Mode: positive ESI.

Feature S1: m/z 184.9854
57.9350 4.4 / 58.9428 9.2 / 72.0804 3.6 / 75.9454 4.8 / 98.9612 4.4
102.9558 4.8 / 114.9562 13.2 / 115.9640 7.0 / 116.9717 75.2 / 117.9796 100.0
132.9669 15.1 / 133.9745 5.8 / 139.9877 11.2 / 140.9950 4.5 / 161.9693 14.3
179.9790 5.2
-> Reads as inorganic or metal-containing ion. RT = 8.8 min

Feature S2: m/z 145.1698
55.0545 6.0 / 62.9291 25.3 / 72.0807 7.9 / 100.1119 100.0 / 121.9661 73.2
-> C8H21N2+; most likely C8H20N2 as [M+H]+. No structure assigned. Class: Organonitrogen compounds. RT = 8.9 min.
Peak assignments: 100.1119 C6H14N+ loss of C2H7N; 72.0807 C4H10N+ loss of C4H11N; 55.0545 C4H7+ loss of C4H14N2
Structure candidates for C8H20N2 [M+H]+, most likely first: 1-N,1-N,3-N,3-N-tetramethylbutane-1,3-diamine, CC(CCN(C)C)N(C)C (0.10); N',N'-dimethylhexane-1,6-diamine, CN(C)CCCCCCN (0.07); N,N'-diethylbutane-1,4-diamine, CCNCCCCNCC (0.04); other (0.79)

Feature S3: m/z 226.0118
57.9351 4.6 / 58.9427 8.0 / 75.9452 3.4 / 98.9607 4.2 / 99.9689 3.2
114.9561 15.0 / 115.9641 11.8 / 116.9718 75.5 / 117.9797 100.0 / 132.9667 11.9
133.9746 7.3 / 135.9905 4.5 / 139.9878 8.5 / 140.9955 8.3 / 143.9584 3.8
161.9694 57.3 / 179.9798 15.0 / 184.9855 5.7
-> Reads as inorganic or metal-containing ion. RT = 8.9 min

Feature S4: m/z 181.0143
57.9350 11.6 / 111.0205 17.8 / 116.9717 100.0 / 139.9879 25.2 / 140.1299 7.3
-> Reads as inorganic or metal-containing ion. RT = 8.9 min

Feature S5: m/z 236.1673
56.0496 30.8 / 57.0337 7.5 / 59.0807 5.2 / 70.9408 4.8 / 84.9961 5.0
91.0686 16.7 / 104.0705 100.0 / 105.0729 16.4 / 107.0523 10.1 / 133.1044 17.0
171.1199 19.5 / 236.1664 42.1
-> Candidate ion formulas, none certain: C11H26NO2S+ (score 0.72, explains 76%). If right, neutral C11H25NO2S, [M+H]+. Under C11H26NO2S+: peaks explained: 171.1199 C10H19S+, 133.1044 C7H17S+, 107.0523 C4H11OS+, 104.0705 C4H10NO2+, 57.0337 C3H5O+, 56.0496 C3H6N+. RT = 8.9 min

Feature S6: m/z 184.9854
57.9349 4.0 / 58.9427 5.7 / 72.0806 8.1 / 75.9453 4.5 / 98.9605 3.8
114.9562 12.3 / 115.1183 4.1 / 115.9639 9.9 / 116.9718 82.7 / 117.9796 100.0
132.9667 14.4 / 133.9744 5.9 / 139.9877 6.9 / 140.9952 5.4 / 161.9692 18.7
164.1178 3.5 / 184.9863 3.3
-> Reads as inorganic or metal-containing ion. RT = 8.9 min

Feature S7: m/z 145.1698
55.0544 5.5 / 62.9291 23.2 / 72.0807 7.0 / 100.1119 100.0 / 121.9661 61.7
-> C8H21N2+; most likely C8H20N2 as [M+H]+. No structure assigned. Class: Organonitrogen compounds. RT = 8.9 min.
Peak assignments: 100.1119 C6H14N+ loss of C2H7N; 72.0807 C4H10N+ loss of C4H11N; 55.0544 C4H7+ loss of C4H14N2
Structure candidates for C8H20N2 [M+H]+, most likely first: 1-N,1-N,3-N,3-N-tetramethylbutane-1,3-diamine, CC(CCN(C)C)N(C)C (0.10); N',N'-dimethylhexane-1,6-diamine, CN(C)CCCCCCN (0.07); N,N'-diethylbutane-1,4-diamine, CCNCCCCNCC (0.04); other (0.79)

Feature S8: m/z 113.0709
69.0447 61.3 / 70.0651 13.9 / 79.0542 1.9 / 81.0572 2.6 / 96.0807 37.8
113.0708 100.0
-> [M+H]+ of C5H8N2O, probably OCCn1ccnc1. Class: Azoles. RT = 8.9 min.
Peak assignments: 113.0708 C5H9N2O+ (precursor); 70.0651 C4H8N+ loss of HNCO; 69.0447 C3H5N2+ loss of C2H4O
Structure candidates for C5H8N2O [M+H]+, most likely first: OCCn1ccnc1 (0.75); other (0.25)

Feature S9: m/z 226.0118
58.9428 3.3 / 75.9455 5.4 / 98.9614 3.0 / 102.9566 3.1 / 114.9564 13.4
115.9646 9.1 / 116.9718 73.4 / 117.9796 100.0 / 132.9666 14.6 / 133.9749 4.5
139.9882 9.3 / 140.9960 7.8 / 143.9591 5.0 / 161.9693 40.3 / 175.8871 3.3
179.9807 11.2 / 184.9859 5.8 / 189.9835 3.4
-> Reads as inorganic or metal-containing ion. RT = 9.0 min

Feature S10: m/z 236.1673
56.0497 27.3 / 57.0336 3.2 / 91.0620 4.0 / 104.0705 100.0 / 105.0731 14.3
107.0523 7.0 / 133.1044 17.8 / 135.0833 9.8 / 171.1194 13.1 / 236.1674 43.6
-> Candidate ion formulas, none certain: C11H26NO2S+ (score 0.75, explains 74%). If right, neutral C11H25NO2S, [M+H]+. Under C11H26NO2S+: main product ions: 171.1194 C10H19S+, 135.0833 C6H15OS+, 133.1044 C7H17S+, 107.0523 C4H11OS+, 104.0705 C4H10NO2+, 56.0497 C3H6N+. RT = 9.0 min

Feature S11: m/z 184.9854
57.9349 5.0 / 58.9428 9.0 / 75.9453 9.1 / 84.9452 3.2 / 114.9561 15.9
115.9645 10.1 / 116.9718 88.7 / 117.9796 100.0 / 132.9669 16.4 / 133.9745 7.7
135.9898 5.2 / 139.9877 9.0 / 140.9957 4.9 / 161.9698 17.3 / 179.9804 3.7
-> Reads as inorganic or metal-containing ion. RT = 9.0 min

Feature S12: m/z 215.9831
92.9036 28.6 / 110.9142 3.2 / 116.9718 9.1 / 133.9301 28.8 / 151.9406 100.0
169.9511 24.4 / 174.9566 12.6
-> Reads as inorganic or metal-containing ion. RT = 9.0 min

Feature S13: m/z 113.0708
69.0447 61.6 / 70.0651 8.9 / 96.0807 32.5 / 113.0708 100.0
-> C5H9N2O+; most likely C5H8N2O as [M+H]+. No structure assigned. RT = 9.0 min.
Peak assignments: 113.0708 C5H9N2O+ (precursor); 70.0651 C4H8N+ loss of HNCO; 69.0447 C3H5N2+ loss of C2H4O
Structure candidates for C5H8N2O [M+H]+, most likely first: OCCn1ccnc1 (0.28); other (0.72)

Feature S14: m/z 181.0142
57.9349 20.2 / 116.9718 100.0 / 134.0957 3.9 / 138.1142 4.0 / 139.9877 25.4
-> Reads as inorganic or metal-containing ion. RT = 9.0 min

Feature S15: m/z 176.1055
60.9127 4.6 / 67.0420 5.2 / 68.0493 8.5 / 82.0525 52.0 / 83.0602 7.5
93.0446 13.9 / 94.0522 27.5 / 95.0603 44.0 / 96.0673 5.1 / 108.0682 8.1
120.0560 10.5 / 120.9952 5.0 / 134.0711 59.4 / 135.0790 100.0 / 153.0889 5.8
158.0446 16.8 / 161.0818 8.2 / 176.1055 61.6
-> Low-mass fragments fit 161.0818 C8H9N4+, 134.0711 C7H8N3+, 68.0493 C4H6N+. RT = 9.0 min

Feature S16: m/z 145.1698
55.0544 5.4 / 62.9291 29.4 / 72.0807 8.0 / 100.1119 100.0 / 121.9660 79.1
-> C8H21N2+; most likely C8H20N2 as [M+H]+. No structure assigned. Much of the strong signal is not assigned to this ion. RT = 9.0 min

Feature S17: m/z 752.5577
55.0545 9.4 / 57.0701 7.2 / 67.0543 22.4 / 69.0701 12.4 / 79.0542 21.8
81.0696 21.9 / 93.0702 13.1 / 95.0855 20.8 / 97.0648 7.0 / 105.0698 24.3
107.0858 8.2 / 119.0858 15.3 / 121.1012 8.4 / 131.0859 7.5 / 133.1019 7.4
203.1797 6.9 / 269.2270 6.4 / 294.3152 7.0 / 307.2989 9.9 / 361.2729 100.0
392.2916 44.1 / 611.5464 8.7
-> A weak lead: PE O-38:5, C43H78NO7P, [M+H]+. RT = 9.0 min.
Peak assignments: 392.2916 C20H43NO4P+; 361.2729 C23H37O3+; 307.2989 C21H39O+; 294.3152 C20H40N+; 269.2270 C20H29+; 203.1797 C15H23+; 133.1019 C10H13+; 131.0859 C10H11+; 121.1012 C9H13+; 119.0858 C9H11+; 107.0858 C8H11+; 105.0698 C8H9+; 97.0648 C6H9O+; 95.0855 C7H11+; 93.0702 C7H9+; 81.0696 C6H9+; 79.0542 C6H7+; 69.0701 C5H9+; 67.0543 C5H7+; 57.0701 C4H9+; 55.0545 C4H7+

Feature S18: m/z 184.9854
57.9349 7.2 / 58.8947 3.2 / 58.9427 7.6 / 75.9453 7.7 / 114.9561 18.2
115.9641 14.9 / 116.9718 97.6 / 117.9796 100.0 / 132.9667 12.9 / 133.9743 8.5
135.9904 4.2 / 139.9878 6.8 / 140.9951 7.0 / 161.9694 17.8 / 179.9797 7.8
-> Reads as inorganic or metal-containing ion. RT = 9.0 min

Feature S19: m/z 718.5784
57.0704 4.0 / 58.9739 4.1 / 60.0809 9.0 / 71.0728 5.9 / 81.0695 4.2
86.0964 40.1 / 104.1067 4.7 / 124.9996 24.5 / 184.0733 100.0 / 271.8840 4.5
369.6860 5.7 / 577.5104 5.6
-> Low-mass fragments fit 86.0964 C5H12N+, 60.0809 C3H10N+. RT = 9.0 min

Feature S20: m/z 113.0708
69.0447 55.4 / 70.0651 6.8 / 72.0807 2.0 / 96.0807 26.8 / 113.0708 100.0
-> [M+H]+ of C5H8N2O, probably OCCn1ccnc1. RT = 9.0 min.
Peak assignments: 113.0708 C5H9N2O+ (precursor); 70.0651 C4H8N+ loss of HNCO; 69.0447 C3H5N2+ loss of C2H4O
Structure candidates for C5H8N2O [M+H]+, most likely first: OCCn1ccnc1 (0.75); other (0.25)

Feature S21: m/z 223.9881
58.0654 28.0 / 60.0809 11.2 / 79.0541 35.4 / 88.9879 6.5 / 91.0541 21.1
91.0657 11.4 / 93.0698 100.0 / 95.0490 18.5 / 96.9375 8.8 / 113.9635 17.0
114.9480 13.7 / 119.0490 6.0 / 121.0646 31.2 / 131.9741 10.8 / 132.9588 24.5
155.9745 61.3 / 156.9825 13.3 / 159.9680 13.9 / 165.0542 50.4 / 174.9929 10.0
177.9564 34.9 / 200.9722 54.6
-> Reads as inorganic or metal-containing ion. RT = 9.1 min

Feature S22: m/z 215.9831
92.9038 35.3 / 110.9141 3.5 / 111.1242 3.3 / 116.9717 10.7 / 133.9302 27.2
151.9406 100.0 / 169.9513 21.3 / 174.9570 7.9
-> Reads as inorganic or metal-containing ion. RT = 9.1 min

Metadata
Source: Mus musculus
Instrument: Q Exactive
Genotype: Baat knockout
Material: cecum
Extract: 70% methanol
Title: BAAT knockout mouse metabolome
Tags: Mouse, bile acid, BAAT
